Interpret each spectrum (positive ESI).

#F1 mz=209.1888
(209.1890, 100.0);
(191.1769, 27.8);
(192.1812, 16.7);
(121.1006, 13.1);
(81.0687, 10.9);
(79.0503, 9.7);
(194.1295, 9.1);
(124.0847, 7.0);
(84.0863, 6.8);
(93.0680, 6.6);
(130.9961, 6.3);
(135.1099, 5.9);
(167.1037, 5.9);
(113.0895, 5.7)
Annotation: The ion is C14H25O+. Possibly formed in the source. RT = 323 s

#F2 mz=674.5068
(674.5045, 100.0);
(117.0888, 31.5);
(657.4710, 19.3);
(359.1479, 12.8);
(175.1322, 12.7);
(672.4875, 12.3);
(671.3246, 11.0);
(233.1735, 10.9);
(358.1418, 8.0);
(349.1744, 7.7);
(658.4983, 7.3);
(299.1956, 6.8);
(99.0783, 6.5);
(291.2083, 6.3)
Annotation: [M+NH4]+ of C33H68O12; best candidate, uncertain: PPG (11), CC(O)COC(C)COC(C)COC(C)COC(C)COC(C)COC(C)COC(C)COC(C)COC(C)COC(C)CO. A better scan would help confirm this. RT = 321 s.
Candidates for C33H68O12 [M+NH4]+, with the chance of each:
  PPG (11), CC(O)COC(C)COC(C)COC(C)COC(C)COC(C)COC(C)COC(C)COC(C)COC(C)COC(C)CO (0.53)
  none of these (0.47)
Peaks:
  99.0783 C6H11O+
  117.0888 C6H13O2+
  175.1322 C9H19O3+
  233.1735 C12H25O4+
  291.2083 C22H27+
  299.1956 C20H27O2+
  657.4710 C33H69O12+ loss of NH3
  674.5045 precursor

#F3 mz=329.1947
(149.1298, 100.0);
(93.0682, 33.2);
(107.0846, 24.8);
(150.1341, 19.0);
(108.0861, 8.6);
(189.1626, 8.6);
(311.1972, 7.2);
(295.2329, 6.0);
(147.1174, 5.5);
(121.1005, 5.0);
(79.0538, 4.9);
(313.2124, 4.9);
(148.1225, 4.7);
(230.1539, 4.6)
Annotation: C17H29O6+; most likely C17H28O6 as [M+H]+. No structure assigned. Likely class: Carboxylic acids and derivatives. RT = 317 s.
Peaks:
  79.0538 C6H7+
  93.0682 C7H9+
  107.0846 C8H11+
  121.1005 C9H13+
  149.1298 C11H17+
  189.1626 C14H21+

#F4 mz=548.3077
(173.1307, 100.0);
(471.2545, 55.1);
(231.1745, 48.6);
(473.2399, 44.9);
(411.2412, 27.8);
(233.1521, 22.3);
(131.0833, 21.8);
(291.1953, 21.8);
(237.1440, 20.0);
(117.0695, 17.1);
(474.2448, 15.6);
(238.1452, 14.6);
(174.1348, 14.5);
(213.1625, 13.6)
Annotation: Tentative composition C26H46NO11+. A better scan would help confirm this. RT = 312 s.
Peaks:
  117.0695 C9H9+
  131.0833 C10H11+
  173.1307 C13H17+
  213.1625 C16H21+
  231.1745 C16H23O+
  233.1521 C15H21O2+
  237.1440 C14H21O3+
  471.2545 C24H39O9+ loss of C2H7NO2

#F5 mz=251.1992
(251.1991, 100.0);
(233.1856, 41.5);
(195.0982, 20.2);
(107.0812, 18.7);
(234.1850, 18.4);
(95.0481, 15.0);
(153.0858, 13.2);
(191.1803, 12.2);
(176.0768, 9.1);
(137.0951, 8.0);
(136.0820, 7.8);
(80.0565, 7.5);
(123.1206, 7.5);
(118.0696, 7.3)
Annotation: The ion is C16H27O2+. RT = 319 s

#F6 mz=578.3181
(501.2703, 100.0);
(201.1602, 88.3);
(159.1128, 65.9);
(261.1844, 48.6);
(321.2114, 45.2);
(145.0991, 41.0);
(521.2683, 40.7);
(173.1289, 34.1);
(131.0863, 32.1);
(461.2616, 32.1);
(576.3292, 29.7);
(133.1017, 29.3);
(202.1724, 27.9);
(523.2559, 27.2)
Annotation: Tentative composition C27H48NO12+. A better scan would help confirm this. RT = 331 s.
Peaks:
  133.1017 C10H13+
  145.0991 C11H13+
  173.1289 C13H17+
  201.1602 C15H21+
  261.1844 C17H25O2+

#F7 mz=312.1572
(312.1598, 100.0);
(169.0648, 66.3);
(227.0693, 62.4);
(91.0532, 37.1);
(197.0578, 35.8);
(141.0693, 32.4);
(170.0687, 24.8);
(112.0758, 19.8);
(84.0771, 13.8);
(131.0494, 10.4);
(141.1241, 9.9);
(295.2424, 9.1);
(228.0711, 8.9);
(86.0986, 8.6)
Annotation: [M+H]+ of C19H21NO3, probably Piperettine, O=C(C=CC=CC=Cc1ccc2c(c1)OCO2)N1CCCCC1. Likely class: Benzodioxoles. RT = 330 s.
Candidates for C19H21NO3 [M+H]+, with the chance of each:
  Piperettine, O=C(C=CC=CC=Cc1ccc2c(c1)OCO2)N1CCCCC1 (0.72)
  none of these (0.28)
Peaks:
  91.0532 C7H7+ benzyl/tropylium
  112.0758 C6H10NO+
  131.0494 C9H7O+
  141.0693 C11H9+
  169.0648 C12H9O+
  197.0578 C13H9O2+
  227.0693 C14H11O3+ loss of C5H11N
  312.1598 precursor

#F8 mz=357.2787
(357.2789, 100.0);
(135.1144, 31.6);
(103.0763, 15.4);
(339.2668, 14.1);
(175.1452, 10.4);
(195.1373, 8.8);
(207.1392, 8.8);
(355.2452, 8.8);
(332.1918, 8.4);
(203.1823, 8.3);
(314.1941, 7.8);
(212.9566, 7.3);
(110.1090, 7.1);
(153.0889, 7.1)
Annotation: The ion is C24H37O2+. A better scan would help confirm this. RT = 325 s

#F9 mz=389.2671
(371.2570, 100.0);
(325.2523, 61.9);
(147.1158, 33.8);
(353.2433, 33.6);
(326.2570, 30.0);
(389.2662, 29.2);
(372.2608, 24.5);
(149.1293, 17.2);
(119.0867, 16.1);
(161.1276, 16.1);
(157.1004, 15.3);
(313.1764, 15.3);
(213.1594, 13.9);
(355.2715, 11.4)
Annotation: C24H37O4+; most likely C24H36O4 as [M+H]+. No structure assigned. Likely class: Steroids and steroid derivatives. RT = 313 s.
Candidates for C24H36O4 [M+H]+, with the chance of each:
  3,12-Diketocholanic acid, CC(CCC(=O)O)C1CCC2C3CCC4CC(=O)CCC4(C)C3CC(=O)C12C (0.32)
  7,12-Dioxo-5beta-cholan-24-oic acid, CC(CCC(=O)O)C1CCC2C3C(=O)CC4CCCCC4(C)C3CC(=O)C12C (0.05)
  none of these (0.63)
Peaks:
  147.1158 C11H15+
  149.1293 C11H17+
  157.1004 C12H13+
  213.1594 C16H21+
  325.2523 C23H33O+ loss of CH2O2 + H2O
  353.2433 C24H33O2+ loss of 2 H2O
  371.2570 C24H35O3+ loss of H2O
  389.2662 precursor

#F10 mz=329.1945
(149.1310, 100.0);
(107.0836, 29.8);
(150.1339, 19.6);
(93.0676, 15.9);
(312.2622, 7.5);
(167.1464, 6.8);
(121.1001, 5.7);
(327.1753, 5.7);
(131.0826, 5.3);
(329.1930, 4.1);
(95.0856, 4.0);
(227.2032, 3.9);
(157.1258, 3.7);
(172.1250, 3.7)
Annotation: C17H29O6+; most likely C17H28O6 as [M+H]+. No structure assigned. Likely class: Carboxylic acids and derivatives. RT = 318 s.
Peaks:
  93.0676 C7H9+
  95.0856 C7H11+
  107.0836 C8H11+
  121.1001 C9H13+
  131.0826 C10H11+
  149.1310 C11H17+
  329.1930 precursor

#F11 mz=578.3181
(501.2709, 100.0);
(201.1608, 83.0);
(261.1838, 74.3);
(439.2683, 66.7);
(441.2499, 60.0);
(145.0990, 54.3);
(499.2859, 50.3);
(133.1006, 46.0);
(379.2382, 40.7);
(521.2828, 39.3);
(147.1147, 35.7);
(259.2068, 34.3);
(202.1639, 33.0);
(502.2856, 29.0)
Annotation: Tentative composition C27H48NO12+. A better scan would help confirm this. RT = 332 s.
Peaks:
  133.1006 C10H13+
  145.0990 C11H13+
  147.1147 C11H15+
  201.1608 C15H21+
  261.1838 C17H25O2+
  439.2683 C24H39O7+
  499.2859 C26H43O9+ loss of CH5NO3
  502.2856 C21H44NO12+ loss of C6H4

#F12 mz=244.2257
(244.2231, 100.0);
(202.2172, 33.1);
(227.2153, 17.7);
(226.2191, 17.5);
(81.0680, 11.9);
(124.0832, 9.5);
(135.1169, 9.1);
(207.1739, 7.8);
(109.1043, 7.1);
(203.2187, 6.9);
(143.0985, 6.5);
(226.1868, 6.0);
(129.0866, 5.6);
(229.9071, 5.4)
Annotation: The ion is C14H30NO2+. A better scan would help confirm this. RT = 321 s

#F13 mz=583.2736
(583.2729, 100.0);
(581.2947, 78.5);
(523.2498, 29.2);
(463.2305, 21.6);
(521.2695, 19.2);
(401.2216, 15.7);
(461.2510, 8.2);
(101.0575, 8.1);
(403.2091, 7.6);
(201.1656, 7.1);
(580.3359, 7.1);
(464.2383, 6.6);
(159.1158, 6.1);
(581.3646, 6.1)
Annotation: Tentative composition C27H44NaO12+. A better scan would help confirm this. RT = 332 s.
Peaks:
  101.0575 C5H9O2+
  159.1158 C12H15+
  401.2216 C22H34NaO5+
  403.2091 C21H32NaO6+
  521.2695 C26H42NaO9+ loss of CH2O3
  583.2729 precursor

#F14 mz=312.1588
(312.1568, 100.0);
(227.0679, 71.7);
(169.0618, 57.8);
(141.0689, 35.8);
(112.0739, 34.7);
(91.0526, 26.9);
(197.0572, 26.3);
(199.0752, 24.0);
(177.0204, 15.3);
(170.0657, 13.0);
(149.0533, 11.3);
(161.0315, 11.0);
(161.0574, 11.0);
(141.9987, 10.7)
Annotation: [M+H]+ of C19H21NO3, probably Piperettine, O=C(C=CC=CC=Cc1ccc2c(c1)OCO2)N1CCCCC1. RT = 329 s.
Candidates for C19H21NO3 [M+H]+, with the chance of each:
  Piperettine, O=C(C=CC=CC=Cc1ccc2c(c1)OCO2)N1CCCCC1 (0.71)
  none of these (0.29)
Peaks:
  91.0526 C7H7+ benzyl/tropylium
  112.0739 C6H10NO+
  141.0689 C11H9+
  161.0574 C10H9O2+
  169.0618 C12H9O+
  197.0572 C13H9O2+
  199.0752 C13H11O2+
  227.0679 C14H11O3+ loss of C5H11N
  312.1568 precursor

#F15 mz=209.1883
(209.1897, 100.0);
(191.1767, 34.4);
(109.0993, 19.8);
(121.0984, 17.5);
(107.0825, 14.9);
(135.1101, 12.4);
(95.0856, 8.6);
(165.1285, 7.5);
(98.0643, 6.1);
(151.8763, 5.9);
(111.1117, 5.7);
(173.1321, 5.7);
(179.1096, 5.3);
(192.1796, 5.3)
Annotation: The ion is C14H25O+. Possibly formed in the source. RT = 324 s

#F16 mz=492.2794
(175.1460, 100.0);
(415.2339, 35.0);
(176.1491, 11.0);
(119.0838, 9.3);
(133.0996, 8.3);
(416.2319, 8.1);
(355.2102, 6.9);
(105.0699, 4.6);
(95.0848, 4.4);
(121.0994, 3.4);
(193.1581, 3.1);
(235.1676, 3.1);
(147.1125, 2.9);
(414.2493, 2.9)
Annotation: Tentative composition C23H42NO10+. Likely class: Carboxylic acids and derivatives. RT = 330 s.
Peaks:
  95.0848 C7H11+
  105.0699 C8H9+
  119.0838 C9H11+
  133.0996 C10H13+
  175.1460 C13H19+
  355.2102 C19H31O6+

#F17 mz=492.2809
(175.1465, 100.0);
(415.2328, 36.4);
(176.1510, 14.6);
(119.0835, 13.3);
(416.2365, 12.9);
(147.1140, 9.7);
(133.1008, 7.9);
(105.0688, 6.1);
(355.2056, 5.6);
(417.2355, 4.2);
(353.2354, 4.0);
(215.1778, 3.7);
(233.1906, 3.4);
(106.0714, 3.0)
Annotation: C23H42NO10+; most likely C23H38O10 as [M+NH4]+. No structure assigned. RT = 330 s.
Candidates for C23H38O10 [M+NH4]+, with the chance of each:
  (4,6,7,9-tetraacetyloxy-5-propyldecan-2-yl) acetate, CCCC(C(CC(C)OC(C)=O)OC(C)=O)C(OC(C)=O)C(CC(C)OC(C)=O)OC(C)=O (0.09)
  CCCC(CC(CC(CC(CC(C)OC(C)=O)OC(C)=O)OC(C)=O)OC(C)=O)OC(C)=O (in silico) (0.05)
  none of these (0.86)
Peaks:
  105.0688 C8H9+
  119.0835 C9H11+
  133.1008 C10H13+
  147.1140 C11H15+
  175.1465 C13H19+
  355.2056 C19H31O6+
  415.2328 C21H35O8+ loss of C2H7NO2

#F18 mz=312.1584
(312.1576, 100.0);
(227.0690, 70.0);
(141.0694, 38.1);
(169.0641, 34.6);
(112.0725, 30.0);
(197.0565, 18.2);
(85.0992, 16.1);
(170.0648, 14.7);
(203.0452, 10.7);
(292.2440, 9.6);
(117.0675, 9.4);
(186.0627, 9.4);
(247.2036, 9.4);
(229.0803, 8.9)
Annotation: [M+H]+ of C19H21NO3, probably Piperettine, O=C(C=CC=CC=Cc1ccc2c(c1)OCO2)N1CCCCC1. Likely class: Benzodioxoles. RT = 330 s.
Candidates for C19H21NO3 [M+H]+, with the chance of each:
  Piperettine, O=C(C=CC=CC=Cc1ccc2c(c1)OCO2)N1CCCCC1 (0.71)
  none of these (0.29)
Peaks:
  85.0992 C6H13+
  117.0675 C9H9+
  141.0694 C11H9+
  169.0641 C12H9O+
  197.0565 C13H9O2+
  227.0690 C14H11O3+ loss of C5H11N
  312.1576 precursor

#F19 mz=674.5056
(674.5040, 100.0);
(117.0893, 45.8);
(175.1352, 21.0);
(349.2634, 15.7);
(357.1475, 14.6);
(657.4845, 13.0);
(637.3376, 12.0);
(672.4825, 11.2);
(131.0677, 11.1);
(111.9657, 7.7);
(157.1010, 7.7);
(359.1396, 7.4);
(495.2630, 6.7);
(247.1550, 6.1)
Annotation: Tentative composition C33H72NO12+. A better scan would help confirm this. RT = 320 s

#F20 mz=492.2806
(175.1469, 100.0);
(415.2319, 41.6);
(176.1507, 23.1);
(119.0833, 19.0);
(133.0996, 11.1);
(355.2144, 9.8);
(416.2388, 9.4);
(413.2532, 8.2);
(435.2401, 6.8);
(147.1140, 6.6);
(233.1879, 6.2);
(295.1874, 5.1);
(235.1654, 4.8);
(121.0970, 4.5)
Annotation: C23H42NO10+; most likely C23H38O10 as [M+NH4]+. No structure assigned. Likely class: Carboxylic acids and derivatives. RT = 329 s.
Candidates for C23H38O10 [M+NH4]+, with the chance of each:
  (4,6,7,9-tetraacetyloxy-5-propyldecan-2-yl) acetate, CCCC(C(CC(C)OC(C)=O)OC(C)=O)C(OC(C)=O)C(CC(C)OC(C)=O)OC(C)=O (0.09)
  CCCC(CC(CC(CC(CC(C)OC(C)=O)OC(C)=O)OC(C)=O)OC(C)=O)OC(C)=O (in silico) (0.05)
  none of these (0.86)
Peaks:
  119.0833 C9H11+
  133.0996 C10H13+
  147.1140 C11H15+
  175.1469 C13H19+
  233.1879 C16H25O+
  235.1654 C15H23O2+
  295.1874 C17H27O4+
  413.2532 C22H37O7+ loss of CH5NO3
  415.2319 C21H35O8+ loss of C2H7NO2

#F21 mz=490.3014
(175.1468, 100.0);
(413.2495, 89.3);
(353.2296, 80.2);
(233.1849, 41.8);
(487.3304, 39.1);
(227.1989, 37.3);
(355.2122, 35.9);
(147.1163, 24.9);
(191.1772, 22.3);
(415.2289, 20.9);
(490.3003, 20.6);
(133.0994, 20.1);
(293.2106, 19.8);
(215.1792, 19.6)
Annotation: Tentative composition C24H44NO9+. A better scan would help confirm this. RT = 325 s.
Peaks:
  133.0994 C10H13+
  147.1163 C11H15+
  175.1468 C13H19+
  191.1772 C14H23+
  215.1792 C16H23+
  227.1989 C14H27O2+
  353.2296 C20H33O5+
  413.2495 C22H37O7+ loss of C2H7NO2
  415.2289 C21H35O8+ loss of C3H9NO
  490.3003 precursor

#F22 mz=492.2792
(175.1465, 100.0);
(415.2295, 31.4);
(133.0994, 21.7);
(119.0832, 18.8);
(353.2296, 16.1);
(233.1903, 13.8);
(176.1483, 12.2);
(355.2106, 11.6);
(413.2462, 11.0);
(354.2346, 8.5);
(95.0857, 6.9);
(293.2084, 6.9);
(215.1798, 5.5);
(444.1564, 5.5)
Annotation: C23H42NO10+; most likely C23H38O10 as [M+NH4]+. No structure assigned. RT = 328 s.
Candidates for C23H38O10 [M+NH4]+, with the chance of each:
  (4,6,7,9-tetraacetyloxy-5-propyldecan-2-yl) acetate, CCCC(C(CC(C)OC(C)=O)OC(C)=O)C(OC(C)=O)C(CC(C)OC(C)=O)OC(C)=O (0.09)
  CCCC(CC(CC(CC(CC(C)OC(C)=O)OC(C)=O)OC(C)=O)OC(C)=O)OC(C)=O (in silico) (0.05)
  none of these (0.86)
Peaks:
  95.0857 C7H11+
  119.0832 C9H11+
  133.0994 C10H13+
  175.1465 C13H19+
  215.1798 C16H23+
  233.1903 C16H25O+
  293.2084 C18H29O3+
  353.2296 C20H33O5+
  413.2462 C22H37O7+ loss of CH5NO3
  415.2295 C21H35O8+ loss of C2H7NO2

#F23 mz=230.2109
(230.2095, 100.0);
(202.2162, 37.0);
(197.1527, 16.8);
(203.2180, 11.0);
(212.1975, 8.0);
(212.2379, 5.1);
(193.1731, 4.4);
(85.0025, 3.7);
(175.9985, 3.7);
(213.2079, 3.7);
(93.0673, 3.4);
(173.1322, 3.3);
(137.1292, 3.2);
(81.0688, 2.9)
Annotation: Tentative composition C13H28NO2+. RT = 314 s.
Peaks:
  81.0688 C6H9+
  93.0673 C7H9+
  202.2162 C12H28NO+ loss of CO
  212.1975 C13H26NO+ loss of H2O
  230.2095 precursor

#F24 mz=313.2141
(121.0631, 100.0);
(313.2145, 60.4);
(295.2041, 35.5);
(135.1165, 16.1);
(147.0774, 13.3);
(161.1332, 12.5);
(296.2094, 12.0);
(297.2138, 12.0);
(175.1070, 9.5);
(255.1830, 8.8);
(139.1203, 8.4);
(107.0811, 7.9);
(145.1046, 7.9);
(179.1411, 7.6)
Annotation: C21H29O2+; most likely C21H28O2 as [M+H]+. No structure assigned. Likely class: Steroids and steroid derivatives. RT = 315 s.
Candidates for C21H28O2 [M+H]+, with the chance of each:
  Delta(1)-progesterone, CC(=O)C1CCC2C3CCC4=CC(=O)C=CC4(C)C3CCC12C (0.25)
  15beta-hydroxypregna-1,4,20-trien-3-one, C=CC1CC(O)C2C3CCC4=CC(=O)C=CC4(C)C3CCC12C (0.13)
  none of these (0.62)
Peaks:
  121.0631 C8H9O+
  135.1165 C10H15+
  147.0774 C10H11O+
  179.1411 C12H19O+
  295.2041 C21H27O+ loss of H2O
  313.2145 precursor

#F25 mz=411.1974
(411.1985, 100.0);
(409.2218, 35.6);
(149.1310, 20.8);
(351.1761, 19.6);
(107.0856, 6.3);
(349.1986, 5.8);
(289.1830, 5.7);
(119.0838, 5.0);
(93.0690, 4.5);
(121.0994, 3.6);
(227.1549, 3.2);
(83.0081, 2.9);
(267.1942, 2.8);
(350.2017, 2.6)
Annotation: C19H32NaO8+; most likely C19H32O8 as [M+Na]+. No structure assigned. RT = 316 s.
Peaks:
  83.0081 C2H4NaO2+
  93.0690 C7H9+
  107.0856 C8H11+
  149.1310 C11H17+
  267.1942 C16H27O3+
  349.1986 C18H30NaO5+ loss of CH2O3
  411.1985 precursor

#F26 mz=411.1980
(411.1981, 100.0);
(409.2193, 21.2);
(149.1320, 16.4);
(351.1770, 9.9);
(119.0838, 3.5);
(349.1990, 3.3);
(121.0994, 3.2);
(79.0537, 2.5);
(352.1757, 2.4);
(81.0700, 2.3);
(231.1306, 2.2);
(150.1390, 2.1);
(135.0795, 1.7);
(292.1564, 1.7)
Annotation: C19H32NaO8+; most likely C19H32O8 as [M+Na]+. No structure assigned. RT = 317 s.
Peaks:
  79.0537 C6H7+
  81.0700 C6H9+
  121.0994 C9H13+
  135.0795 C9H11O+
  149.1320 C11H17+
  349.1990 C18H30NaO5+ loss of CH2O3
  411.1981 precursor

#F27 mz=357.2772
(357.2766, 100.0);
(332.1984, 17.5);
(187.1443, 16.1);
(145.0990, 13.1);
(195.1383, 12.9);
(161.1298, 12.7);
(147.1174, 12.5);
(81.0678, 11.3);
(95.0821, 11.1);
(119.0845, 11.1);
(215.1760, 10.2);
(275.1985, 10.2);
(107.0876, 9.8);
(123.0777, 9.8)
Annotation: Tentative composition C24H37O2+. RT = 326 s.
Peaks:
  81.0678 C6H9+
  119.0845 C9H11+
  123.0777 C8H11O+
  145.0990 C11H13+
  161.1298 C12H17+
  187.1443 C14H19+
  195.1383 C12H19O2+
  215.1760 C16H23+
  275.1985 C18H27O2+ loss of C6H10
  357.2766 precursor

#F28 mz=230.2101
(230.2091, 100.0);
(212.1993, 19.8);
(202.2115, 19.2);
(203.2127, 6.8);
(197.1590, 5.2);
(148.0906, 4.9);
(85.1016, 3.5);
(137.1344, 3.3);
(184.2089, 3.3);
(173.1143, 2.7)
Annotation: The ion is C13H28NO2+. A better scan would help confirm this. RT = 312 s

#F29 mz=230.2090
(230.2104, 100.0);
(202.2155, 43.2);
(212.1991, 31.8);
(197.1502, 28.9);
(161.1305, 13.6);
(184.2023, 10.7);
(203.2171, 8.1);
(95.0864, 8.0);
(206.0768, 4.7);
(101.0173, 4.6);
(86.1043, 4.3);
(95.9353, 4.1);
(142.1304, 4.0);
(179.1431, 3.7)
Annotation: Tentative composition C13H28NO2+. RT = 314 s.
Peaks:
  184.2023 C12H26N+ loss of CH2O2
  202.2155 C12H28NO+ loss of CO
  212.1991 C13H26NO+ loss of H2O
  230.2104 precursor

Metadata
Organism: Homo sapiens
Acquired on: maXis impact HD
Preparation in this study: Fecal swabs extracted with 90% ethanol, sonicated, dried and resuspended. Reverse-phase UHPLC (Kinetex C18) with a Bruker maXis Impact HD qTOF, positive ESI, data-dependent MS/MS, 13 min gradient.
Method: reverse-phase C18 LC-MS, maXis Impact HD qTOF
Extract: 90% ethanol-water
Material: stool (fecal swab)
Study: American Gut Phase 1 - Metabolomics
